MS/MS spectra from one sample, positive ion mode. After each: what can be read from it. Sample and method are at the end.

Spectrum(Title="S1", PrecMz=460.2686, ChargeState="1+", mass_to_charge=[59.0496,81.0333,91.0509,107.0852,119.0848,120.0898,198.1020,308.0728,419.2076,432.8949], rel_int=[0.91,0.51,0.50,1.00,0.46,0.20,0.17,0.40,0.40,0.10], label=["C3H7O+","C5H5O+","","C8H11+","C9H11+","","","","",""])
Interpretation: Tentative composition C26H38NO6+. A better scan would help confirm this. (p = 0.90). Observed at 14.4 min.

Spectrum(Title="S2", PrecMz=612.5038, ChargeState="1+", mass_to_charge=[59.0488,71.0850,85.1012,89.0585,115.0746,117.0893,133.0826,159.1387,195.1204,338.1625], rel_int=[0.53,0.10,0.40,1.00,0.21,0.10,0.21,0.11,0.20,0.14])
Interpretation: Ion C32H70NO9+, likely [M+NH4]+ of C32H66O9; structure open. Observed at 14.4 min.

Spectrum(Title="S3", PrecMz=612.5038, ChargeState="1+", mass_to_charge=[55.0536,57.0334,57.0702,59.0483,71.0871,89.0602,93.0694,99.0776,101.0973,117.0927], rel_int=[0.18,0.41,0.81,1.00,0.08,0.18,0.13,0.26,0.12,0.14], label=["C4H7+","C3H5O+","C4H9+","C3H7O+","","","C7H9+","","",""])
Interpretation: Tentative composition C32H70NO9+. (p = 0.55). Observed at 14.4 min.
Chance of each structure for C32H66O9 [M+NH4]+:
  18% CCCCCCCCCCCCCCCCOCCOCCOCCOCCOCCOCCOCCOCCO
  82% something else

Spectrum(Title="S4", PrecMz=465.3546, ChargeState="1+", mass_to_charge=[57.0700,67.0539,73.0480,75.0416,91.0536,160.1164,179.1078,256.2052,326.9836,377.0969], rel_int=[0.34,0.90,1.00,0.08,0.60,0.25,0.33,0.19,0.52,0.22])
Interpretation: Composition C26H50NaO5+; not identified further. Another ion of the same compound would help confirm this. Observed at 14.4 min.

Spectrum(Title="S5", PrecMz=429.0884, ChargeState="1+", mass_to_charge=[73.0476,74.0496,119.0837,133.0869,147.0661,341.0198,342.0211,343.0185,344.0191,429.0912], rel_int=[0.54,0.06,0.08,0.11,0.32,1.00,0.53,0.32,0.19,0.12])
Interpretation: Reads as siloxane background ion. (p = 0.95). Observed at 14.5 min.

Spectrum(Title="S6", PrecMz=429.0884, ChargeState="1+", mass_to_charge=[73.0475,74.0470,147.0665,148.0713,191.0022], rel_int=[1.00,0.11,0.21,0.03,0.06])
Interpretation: Reads as siloxane background ion. (p = 0.95). Observed at 14.5 min.

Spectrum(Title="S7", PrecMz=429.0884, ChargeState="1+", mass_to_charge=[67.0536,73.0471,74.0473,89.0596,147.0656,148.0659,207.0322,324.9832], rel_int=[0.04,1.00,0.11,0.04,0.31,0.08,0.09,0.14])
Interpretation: Reads as siloxane background ion. (p = 0.95). Observed at 14.5 min.

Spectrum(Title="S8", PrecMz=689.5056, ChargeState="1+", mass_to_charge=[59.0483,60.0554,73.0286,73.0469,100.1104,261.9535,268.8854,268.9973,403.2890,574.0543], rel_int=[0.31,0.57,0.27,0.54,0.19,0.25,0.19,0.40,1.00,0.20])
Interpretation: Low-mass fragments fit 73.0286 C3H5O2+, 59.0483 C3H7O+. Observed at 14.5 min.

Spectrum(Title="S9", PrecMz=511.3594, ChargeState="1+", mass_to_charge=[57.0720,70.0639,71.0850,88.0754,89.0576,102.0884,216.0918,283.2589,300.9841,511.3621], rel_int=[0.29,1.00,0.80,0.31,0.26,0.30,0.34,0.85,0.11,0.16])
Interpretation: Low-mass fragments fit 88.0754 C4H10NO+, 71.0850 C5H11+. Observed at 14.5 min.

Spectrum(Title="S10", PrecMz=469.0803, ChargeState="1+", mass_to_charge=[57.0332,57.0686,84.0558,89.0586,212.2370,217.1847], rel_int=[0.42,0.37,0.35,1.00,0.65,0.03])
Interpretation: Low-mass fragments fit 89.0586 C4H9O2+, 57.0332 C3H5O+. Often a marker: 89.0586 (polyethylene glycol unit); isomers are possible. Observed at 14.5 min.

Spectrum(Title="S11", PrecMz=568.4766, ChargeState="1+", mass_to_charge=[55.0542,57.0697,59.0489,69.0697,71.0856,89.0592,112.0866,135.0638,170.1161,372.9382], rel_int=[0.36,1.00,0.10,0.08,0.91,0.61,0.09,0.05,0.09,0.06], label=["C4H7+","C4H9+","C3H7O+","C5H9+","C5H11+","","","","",""])
Interpretation: Tentatively CCCCCCCCCCCCCCCCOCCOCCOCCOCCOCCOCCOCCO or a related isomer (C30H62O8, [M+NH4]+). (p = 0.53). Observed at 14.5 min.
Chance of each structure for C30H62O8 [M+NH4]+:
  53% CCCCCCCCCCCCCCCCOCCOCCOCCOCCOCCOCCOCCO
  6% CCCCCCCCCCCCOCCOCCOCCOCCOCCOCCOCCOCCCC
  41% something else

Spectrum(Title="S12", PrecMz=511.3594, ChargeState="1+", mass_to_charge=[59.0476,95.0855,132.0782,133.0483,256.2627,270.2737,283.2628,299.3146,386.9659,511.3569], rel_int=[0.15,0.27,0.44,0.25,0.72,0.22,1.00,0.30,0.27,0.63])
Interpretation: Tentative composition C27H52NaO7+. Another ion of the same compound would help confirm this. Observed at 14.5 min.

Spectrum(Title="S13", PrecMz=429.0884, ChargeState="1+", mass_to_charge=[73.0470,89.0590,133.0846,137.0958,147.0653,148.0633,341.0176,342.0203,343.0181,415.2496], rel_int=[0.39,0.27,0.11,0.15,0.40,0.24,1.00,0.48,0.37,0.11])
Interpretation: Reads as siloxane background ion. (p = 0.95). Observed at 14.5 min.

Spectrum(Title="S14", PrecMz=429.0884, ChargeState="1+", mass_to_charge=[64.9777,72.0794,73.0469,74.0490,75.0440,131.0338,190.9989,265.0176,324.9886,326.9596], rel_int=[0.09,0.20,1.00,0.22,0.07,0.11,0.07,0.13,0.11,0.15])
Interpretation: Reads as siloxane background ion. A better scan would help confirm this. (p = 0.93). Observed at 14.5 min.

Spectrum(Title="S15", PrecMz=568.4766, ChargeState="1+", mass_to_charge=[55.0539,57.0698,71.0849,72.0911,73.0646,85.1009,89.0588,90.0618,101.0962,145.1210], rel_int=[0.21,1.00,0.38,0.19,0.29,0.27,0.95,0.48,0.24,0.13], label=["C4H7+","C4H9+","C5H11+","","C4H9O+","C6H13+","","","C6H13O+",""])
Interpretation: Tentatively CCCCCCCCCCCCOCCOCCOCCOCCOCCOCCOCCOCCCC or a related isomer (C30H62O8, [M+NH4]+). Class: Organooxygen compounds. (p = 0.56). Observed at 14.6 min.
Chance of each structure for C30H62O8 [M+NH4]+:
  56% CCCCCCCCCCCCOCCOCCOCCOCCOCCOCCOCCOCCCC
  44% something else

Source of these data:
Acquired on: 6545 Q-TOF LC/MS
Sample metadata: run type: blank
Project: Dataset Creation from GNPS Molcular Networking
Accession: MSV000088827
